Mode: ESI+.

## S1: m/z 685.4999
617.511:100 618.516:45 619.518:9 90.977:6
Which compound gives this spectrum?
Ranked ion formulas (unconfirmed): C46H69O2S+ (72% of fragment height). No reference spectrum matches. Retention time: 755 s.

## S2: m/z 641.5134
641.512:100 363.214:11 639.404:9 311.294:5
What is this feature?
Tentative composition C41H69O5+. Retention time: 722 s.
Peak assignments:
- 641.512 = C41H69O5+ (precursor)
- 363.214 = C21H31O5+
- 311.294 = C20H39O2+

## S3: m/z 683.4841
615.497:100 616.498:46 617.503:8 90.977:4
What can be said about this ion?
Ranked ion formulas (unconfirmed): C46H67O2S+ (86% of fragment height). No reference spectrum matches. Retention time: 717 s.

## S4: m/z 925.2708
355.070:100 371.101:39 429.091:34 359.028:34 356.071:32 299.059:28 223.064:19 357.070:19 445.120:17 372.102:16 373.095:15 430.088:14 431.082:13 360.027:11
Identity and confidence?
Likely siloxane background ion. Estimated probability 0.95. Retention time: 685 s.

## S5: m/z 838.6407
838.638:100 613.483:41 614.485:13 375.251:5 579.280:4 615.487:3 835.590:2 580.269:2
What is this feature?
A weak lead: HexCer 40:1;O4, C46H89NO10, [M+Na]+. This ion alone may not settle the call. Estimated probability 0.59. Retention time: 679 s.

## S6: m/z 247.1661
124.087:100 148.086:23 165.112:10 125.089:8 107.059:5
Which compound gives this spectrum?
Tentative composition C12H19N6+. Estimated probability 0.74. Retention time: 791 s.
Peak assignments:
- 165.112 = C8H13N4+ (C4H6N2 lost)
- 148.086 = C8H10N3+ (C4H9N3 lost)
- 124.087 = C6H10N3+
- 107.059 = C6H7N2+

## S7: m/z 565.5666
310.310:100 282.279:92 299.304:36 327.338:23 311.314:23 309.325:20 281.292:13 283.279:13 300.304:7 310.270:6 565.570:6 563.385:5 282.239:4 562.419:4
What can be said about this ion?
Tentatively N-[2-(hexadecanoylamino)ethyl]octadecanamide, CCCCCCCCCCCCCCCCCC(=O)NCCNC(=O)CCCCCCCCCCCCCCC or a related isomer (C36H72N2O2, [M+H]+). Class: Fatty Acyls. Estimated probability 0.55. Retention time: 785 s.
Peak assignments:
- 565.570 = C36H73N2O2+ (precursor)
- 327.338 = C20H43N2O+
- 310.310 = C20H40NO+
- 309.325 = C20H41N2+
- 299.304 = C18H39N2O+
- 282.279 = C18H36NO+
Chance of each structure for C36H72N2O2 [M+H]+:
- N-[2-(hexadecanoylamino)ethyl]octadecanamide, CCCCCCCCCCCCCCCCCC(=O)NCCNC(=O)CCCCCCCCCCCCCCC (0.55)
- not listed (0.45)

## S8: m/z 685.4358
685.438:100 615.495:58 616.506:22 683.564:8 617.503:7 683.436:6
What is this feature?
Likely siloxane background ion. A better scan would help confirm this. Estimated probability 0.93. Retention time: 729 s.

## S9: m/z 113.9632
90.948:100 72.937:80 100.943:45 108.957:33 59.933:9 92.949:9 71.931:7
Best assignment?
Likely inorganic or metal-containing ion. Estimated probability 0.80. Retention time: 798 s.

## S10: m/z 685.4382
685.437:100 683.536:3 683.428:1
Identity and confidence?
The ion is C42H63NaO4P+. This ion alone may not settle the call. Retention time: 704 s.

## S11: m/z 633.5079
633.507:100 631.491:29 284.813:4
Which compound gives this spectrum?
Tentative composition C39H69O6+. A better scan would help confirm this. Retention time: 661 s.

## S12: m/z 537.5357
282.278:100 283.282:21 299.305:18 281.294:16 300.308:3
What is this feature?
Tentatively N-[2-(hexadecanoylamino)ethyl]hexadecanamide, CCCCCCCCCCCCCCCC(=O)NCCNC(=O)CCCCCCCCCCCCCCC or a related isomer (C34H68N2O2, [M+H]+). Class: Fatty Acyls. Estimated probability 0.68. Retention time: 716 s.
Peak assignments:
- 299.305 = C18H39N2O+
- 282.278 = C18H36NO+
- 281.294 = C18H37N2+
Chance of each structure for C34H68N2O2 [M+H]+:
- N-[2-(hexadecanoylamino)ethyl]hexadecanamide, CCCCCCCCCCCCCCCC(=O)NCCNC(=O)CCCCCCCCCCCCCCC (0.68)
- not listed (0.32)

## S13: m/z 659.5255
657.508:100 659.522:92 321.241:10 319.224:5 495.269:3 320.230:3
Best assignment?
The ion is C39H72NaO6+. Retention time: 666 s.

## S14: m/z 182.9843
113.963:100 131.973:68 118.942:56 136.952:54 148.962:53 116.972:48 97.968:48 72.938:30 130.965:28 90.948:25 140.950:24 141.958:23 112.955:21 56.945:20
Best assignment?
Likely inorganic or metal-containing ion. Estimated probability 0.80. Retention time: 800 s.

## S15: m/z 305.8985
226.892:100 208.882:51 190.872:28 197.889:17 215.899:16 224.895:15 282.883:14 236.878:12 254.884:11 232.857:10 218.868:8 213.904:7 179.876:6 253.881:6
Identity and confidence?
Likely inorganic or metal-containing ion. Estimated probability 0.80. Retention time: 798 s.

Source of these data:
Source given for the study: food metagenome
Acquired on: maXis
Study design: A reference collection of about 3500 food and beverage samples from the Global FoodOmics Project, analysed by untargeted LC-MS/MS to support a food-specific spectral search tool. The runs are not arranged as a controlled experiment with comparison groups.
Material: food and beverage
Method: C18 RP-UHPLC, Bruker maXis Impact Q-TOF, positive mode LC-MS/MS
Extract: ethanol
Data set: Global Foodomics dataset 3500
Accession: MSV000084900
